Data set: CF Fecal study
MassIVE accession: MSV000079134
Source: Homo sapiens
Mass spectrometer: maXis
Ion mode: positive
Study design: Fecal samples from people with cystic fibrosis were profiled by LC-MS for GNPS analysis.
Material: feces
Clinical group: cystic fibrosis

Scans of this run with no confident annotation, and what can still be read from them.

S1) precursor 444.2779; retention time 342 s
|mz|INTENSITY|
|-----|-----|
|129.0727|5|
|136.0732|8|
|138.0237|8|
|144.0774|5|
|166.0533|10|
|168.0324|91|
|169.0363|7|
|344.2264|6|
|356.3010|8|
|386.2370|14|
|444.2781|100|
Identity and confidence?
Formula candidates: C23H42NO5S+ (score 0.50, explains 83%).

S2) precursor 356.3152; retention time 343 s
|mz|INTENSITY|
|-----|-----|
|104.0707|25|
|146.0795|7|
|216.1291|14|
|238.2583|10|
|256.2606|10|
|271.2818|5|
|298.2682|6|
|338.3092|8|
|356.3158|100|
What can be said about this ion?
Best ion formula, uncertain: C21H42NO3+.

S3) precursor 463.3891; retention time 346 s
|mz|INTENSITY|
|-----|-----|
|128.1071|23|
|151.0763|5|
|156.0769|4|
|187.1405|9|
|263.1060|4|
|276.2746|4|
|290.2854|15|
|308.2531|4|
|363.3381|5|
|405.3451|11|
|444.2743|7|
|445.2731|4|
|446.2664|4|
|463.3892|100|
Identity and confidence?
Assigned ions: 363.3381 C23H43N2O+, 290.2854 C20H36N+, 128.1071 C7H14NO+. Best ion formula, uncertain: C28H51N2O3+.
